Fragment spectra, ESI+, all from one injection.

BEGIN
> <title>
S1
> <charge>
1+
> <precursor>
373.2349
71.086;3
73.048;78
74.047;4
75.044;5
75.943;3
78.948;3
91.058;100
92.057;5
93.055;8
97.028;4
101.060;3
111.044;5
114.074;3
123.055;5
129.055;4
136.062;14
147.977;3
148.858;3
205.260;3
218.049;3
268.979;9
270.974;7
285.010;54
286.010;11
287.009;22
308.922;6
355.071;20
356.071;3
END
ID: Reads as siloxane background ion.

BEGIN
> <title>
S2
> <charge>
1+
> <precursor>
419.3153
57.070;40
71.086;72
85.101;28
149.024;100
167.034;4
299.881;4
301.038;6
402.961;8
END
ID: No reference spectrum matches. Formula candidates: C26H43O4+ (score 0.88, explains 76%). Top candidate: [M+H]+ of C26H42O4. Assuming C26H43O4+: assigned ions: 149.024 C8H5O3+, 85.101 C6H13+, 71.086 C5H11+, 57.070 C4H9+.

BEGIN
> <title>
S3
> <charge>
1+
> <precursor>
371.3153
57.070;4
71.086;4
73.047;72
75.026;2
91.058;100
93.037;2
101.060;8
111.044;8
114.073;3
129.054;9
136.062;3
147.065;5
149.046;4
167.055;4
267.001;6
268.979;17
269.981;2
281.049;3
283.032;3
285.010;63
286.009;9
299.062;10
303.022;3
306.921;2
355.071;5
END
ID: The ion is C22H43O4+. Much of the strong signal is not assigned to this ion.

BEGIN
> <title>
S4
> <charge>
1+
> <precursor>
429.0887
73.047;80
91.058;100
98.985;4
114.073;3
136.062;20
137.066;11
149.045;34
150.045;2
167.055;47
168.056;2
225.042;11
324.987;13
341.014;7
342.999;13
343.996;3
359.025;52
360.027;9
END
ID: Reads as siloxane background ion.

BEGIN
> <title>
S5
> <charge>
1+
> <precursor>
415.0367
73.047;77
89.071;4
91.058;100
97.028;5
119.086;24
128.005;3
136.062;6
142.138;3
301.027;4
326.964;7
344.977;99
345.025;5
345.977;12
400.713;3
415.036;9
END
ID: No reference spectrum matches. Formula: undetermined. Small ions: 136.062 C5H6N5+, 119.086 C9H11+.

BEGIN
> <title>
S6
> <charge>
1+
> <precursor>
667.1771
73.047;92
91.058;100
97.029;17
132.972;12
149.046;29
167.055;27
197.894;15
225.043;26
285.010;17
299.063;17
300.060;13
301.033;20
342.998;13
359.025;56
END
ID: Reads as siloxane background ion.

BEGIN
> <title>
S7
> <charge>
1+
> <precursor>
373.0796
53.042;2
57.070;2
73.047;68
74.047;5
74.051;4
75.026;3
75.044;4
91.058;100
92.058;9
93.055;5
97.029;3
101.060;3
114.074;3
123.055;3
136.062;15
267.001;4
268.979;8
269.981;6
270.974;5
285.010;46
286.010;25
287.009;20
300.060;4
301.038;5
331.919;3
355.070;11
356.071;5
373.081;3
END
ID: Reads as siloxane background ion.

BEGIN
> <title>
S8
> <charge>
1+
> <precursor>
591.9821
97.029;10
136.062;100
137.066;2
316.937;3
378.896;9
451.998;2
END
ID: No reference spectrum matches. Formula: undetermined. Small ions: 136.062 C5H6N5+, 97.029 C5H5O2+.

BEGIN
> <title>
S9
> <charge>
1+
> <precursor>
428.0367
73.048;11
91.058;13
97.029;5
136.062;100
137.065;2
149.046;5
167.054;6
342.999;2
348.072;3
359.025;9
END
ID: Likely Adenosine 5'-diphosphate, Nc1ncnc2c1ncn2C1OC(COP(=O)(O)OP(=O)(O)O)C(O)C1O or a close isomer (C10H15N5O10P2, [M+H]+). Class: Purine nucleotides.
Peak formulas, by exact mass: 136.062: C5H6N5+ | 97.029: C5H5O2+
Candidates for C10H15N5O10P2 [M+H]+, with the chance of each: Adenosine 3',5'-diphosphate, Nc1ncnc2c1ncn2C1OC(COP(=O)(O)O)C(OP(=O)(O)O)C1O: 23% | Adenosine 5'-diphosphate, Nc1ncnc2c1ncn2C1OC(COP(=O)(O)OP(=O)(O)O)C(O)C1O: 11% | adenosine-2'-5'-diphosphate, Nc1ncnc2c1ncn2C1OC(COP(=O)(O)O)C(O)C1OP(=O)(O)O: 5% | Nc1ncnc2c1ncn2C1OC(COP(=O)(O)O)C(O)(P(=O)(O)O)C1O: 5% | other: 56%

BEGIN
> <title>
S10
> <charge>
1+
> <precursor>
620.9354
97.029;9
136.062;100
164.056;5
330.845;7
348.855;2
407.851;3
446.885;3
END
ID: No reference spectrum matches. Formula: undetermined. Small ions: 136.062 C5H6N5+, 97.029 C5H5O2+.

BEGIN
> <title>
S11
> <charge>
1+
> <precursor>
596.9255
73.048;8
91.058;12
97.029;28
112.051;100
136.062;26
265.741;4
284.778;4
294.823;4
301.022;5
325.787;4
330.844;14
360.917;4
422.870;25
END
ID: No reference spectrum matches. Formula: undetermined. Small ions: 136.062 C5H6N5+, 112.051 C4H6N3O+, 97.029 C5H5O2+.

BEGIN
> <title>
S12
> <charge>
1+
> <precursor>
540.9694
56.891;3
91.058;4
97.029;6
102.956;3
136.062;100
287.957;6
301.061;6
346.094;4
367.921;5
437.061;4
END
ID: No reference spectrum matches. Formula: undetermined. Small ions: 136.062 C5H6N5+, 97.029 C5H5O2+.

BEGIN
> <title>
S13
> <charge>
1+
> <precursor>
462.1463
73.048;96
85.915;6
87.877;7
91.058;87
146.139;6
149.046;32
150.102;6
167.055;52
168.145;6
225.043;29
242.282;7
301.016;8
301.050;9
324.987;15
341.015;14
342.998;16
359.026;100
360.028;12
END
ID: Reads as siloxane background ion.

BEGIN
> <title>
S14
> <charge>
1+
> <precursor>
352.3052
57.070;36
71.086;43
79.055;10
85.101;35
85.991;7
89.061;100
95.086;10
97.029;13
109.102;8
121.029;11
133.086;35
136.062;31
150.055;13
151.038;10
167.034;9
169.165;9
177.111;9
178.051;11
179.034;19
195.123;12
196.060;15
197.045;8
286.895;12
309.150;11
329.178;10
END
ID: [M+NH4]+ of C18H38O5; a weak lead is 2-[2-[2-(2-decoxyethoxy)ethoxy]ethoxy]ethanol, CCCCCCCCCCOCCOCCOCCOCCO or something close to it.
Peak formulas, by exact mass: 195.123: C8H19O5+ | 109.102: C8H13+ | 97.029: C5H5O2+ | 95.086: C7H11+ | 85.101: C6H13+ | 79.055: C6H7+ | 71.086: C5H11+ | 57.070: C4H9+
Candidates for C18H38O5 [M+NH4]+, with the chance of each: 2-[2-[2-(2-decoxyethoxy)ethoxy]ethoxy]ethanol, CCCCCCCCCCOCCOCCOCCOCCO: 41% | 2-[2-[2-[2-(8-methylnonoxy)ethoxy]ethoxy]ethoxy]ethanol, CC(C)CCCCCCCOCCOCCOCCOCCO: 7% | 2-[2-[2-[2-(3-methylnonoxy)ethoxy]ethoxy]ethoxy]ethanol, CCCCCCC(C)CCOCCOCCOCCOCCO: 6% | other: 46%

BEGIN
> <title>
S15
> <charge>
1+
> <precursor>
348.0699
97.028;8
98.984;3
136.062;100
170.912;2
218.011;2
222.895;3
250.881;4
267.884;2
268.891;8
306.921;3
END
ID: Tentatively adenosine 5'-monophosphate, Nc1ncnc2c1ncn2C1OC(COP(=O)(O)O)C(O)C1O (C10H14N5O7P, [M+H]+). Class: Purine nucleotides.
Peak formulas, by exact mass: 136.062: C5H6N5+ | 97.028: C5H5O2+
Candidates for C10H14N5O7P [M+H]+, with the chance of each: adenosine 5'-monophosphate, Nc1ncnc2c1ncn2C1OC(COP(=O)(O)O)C(O)C1O: 61% | 7-(5-O-phosphono-ribofuranosyl)-7H-purin-2-amine, N=c1nc2ncn(C3OC(COP(=O)(O)O)C(O)C3O)c2c[nH]1: 5% | Alpha-adenosine monophosphate, Nc1ncnc2ncn(C3OC(COP(=O)(O)O)C(O)C3O)c12: 4% | 2'-Adenylic acid, Nc1ncnc2c1ncn2C1OC(CO)C(O)C1OP(=O)(O)O: 3% | other: 27%

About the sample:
Species named by the depositors: Rattus norvegicus
MS platform: Thermo Q Exactive HF-X Orbitrap
Method: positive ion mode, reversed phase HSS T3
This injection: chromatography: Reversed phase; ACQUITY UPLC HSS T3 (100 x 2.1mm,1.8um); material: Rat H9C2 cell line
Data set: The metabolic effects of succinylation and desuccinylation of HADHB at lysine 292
